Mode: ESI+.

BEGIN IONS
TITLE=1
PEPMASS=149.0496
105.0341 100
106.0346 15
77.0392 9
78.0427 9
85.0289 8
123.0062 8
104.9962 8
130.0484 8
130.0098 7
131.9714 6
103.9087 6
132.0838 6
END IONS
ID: Small ions: 77.0392 C6H5+. RT = 111 s

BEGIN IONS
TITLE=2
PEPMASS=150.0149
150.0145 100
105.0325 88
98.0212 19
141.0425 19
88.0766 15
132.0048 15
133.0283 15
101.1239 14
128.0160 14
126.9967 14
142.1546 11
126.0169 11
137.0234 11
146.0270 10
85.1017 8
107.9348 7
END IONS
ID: Precursor loses H2O to 132.0048. RT = 156 s

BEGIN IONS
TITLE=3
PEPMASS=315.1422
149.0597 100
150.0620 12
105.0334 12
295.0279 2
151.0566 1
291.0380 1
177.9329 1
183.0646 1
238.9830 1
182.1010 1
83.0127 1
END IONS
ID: Tentative composition C18H20NO4+. The selected precursor is its M+1 isotope peak. RT = 207 s

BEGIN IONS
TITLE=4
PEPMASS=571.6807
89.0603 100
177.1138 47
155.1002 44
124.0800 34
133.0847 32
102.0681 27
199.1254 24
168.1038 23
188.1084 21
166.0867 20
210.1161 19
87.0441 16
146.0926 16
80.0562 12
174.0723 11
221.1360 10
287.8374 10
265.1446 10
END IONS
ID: Small ions: 89.0603 C4H9O2+, 87.0441 C4H7O2+. RT = 255 s

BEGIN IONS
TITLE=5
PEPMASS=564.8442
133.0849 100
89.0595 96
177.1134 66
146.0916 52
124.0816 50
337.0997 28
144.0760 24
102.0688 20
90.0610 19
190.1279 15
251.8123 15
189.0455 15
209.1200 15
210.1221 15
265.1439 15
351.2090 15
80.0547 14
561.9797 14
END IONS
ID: Small ions: 146.0916 C5H12N3O2+, 144.0760 C5H10N3O2+, 89.0595 C4H9O2+. RT = 256 s

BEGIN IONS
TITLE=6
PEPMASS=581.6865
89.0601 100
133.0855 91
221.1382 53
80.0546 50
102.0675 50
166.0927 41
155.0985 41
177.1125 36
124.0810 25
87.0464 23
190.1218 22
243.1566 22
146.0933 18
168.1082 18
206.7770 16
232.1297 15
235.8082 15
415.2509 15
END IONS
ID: Small ions: 89.0601 C4H9O2+. RT = 256 s

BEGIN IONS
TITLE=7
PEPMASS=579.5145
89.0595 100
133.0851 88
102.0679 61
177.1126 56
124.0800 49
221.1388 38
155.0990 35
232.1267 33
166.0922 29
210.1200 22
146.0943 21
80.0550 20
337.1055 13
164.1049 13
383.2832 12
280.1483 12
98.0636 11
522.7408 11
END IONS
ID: Small ions: 89.0595 C4H9O2+. RT = 256 s

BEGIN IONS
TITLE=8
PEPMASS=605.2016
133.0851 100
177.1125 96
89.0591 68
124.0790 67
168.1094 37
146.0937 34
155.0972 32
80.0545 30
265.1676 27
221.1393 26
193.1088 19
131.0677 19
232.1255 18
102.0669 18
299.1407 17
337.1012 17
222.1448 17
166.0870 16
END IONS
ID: Small ions: 89.0591 C4H9O2+. RT = 258 s

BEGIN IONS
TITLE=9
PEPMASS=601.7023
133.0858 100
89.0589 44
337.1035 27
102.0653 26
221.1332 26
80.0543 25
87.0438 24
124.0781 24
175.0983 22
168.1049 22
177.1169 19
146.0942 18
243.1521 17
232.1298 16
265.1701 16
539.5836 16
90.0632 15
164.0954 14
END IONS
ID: Small ions: 102.0653 C3H8N3O+, 89.0589 C4H9O2+, 87.0438 C4H7O2+. RT = 258 s

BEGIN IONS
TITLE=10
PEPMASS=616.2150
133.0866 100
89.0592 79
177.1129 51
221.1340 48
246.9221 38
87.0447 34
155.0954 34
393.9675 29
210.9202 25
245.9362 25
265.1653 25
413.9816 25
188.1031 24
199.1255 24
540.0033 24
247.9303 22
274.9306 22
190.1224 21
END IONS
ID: Small ions: 133.0866 C6H13O3+, 89.0592 C4H9O2+, 87.0447 C4H7O2+. RT = 259 s

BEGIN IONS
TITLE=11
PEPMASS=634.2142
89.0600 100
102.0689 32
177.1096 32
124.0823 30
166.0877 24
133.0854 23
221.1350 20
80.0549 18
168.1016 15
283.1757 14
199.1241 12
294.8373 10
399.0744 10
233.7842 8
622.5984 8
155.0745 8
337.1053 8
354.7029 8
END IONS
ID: Small ions: 89.0600 C4H9O2+. RT = 260 s

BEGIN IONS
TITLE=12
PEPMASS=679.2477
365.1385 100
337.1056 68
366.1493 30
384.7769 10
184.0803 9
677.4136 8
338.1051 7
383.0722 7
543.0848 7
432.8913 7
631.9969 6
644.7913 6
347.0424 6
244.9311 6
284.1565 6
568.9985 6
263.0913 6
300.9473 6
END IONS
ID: Tentative composition C35H35N8O5S+. RT = 304 s.
Candidates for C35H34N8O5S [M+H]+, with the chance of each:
  [C-]#[N+]C(=Cc1cc2c(s1)-c1ccc(N(C)CCOC(=O)NCc3ccc(COc4nc(N)nc5nc[nH]c45)cc3)cc1C2(C)C)C(=O)OC, p=0.32
  COC(=O)C(C#N)=Cc1cc2c(s1)-c1ccc(N(C)CCOC(=O)NCc3ccc(COc4nc(N)nc5nc[nH]c45)cc3)cc1C2(C)C, p=0.07
  something else, p=0.61

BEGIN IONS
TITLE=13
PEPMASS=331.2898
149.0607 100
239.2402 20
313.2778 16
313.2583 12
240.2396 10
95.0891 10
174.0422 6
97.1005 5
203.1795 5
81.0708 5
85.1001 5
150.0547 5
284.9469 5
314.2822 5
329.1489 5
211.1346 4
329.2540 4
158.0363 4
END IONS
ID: Precursor loses H2O to 313.2778. Small ions: 97.1005 C7H13+. RT = 422 s

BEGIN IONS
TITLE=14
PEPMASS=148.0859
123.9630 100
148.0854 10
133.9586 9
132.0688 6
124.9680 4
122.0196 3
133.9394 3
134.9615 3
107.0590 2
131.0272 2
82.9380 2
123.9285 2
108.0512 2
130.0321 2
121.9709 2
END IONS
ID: Tentative composition C8H10N3+. Possibly formed in the source. Some main peaks are unassigned, so the spectrum may be mixed. RT = 569 s

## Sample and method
Source: Homo sapiens
MS platform: impact
Clinical group: healthy
Extract: ethanol-water (9:1)
Material: feces
Time: day 24
Method: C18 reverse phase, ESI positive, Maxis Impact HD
Title: Malawi Legume Study
Accession: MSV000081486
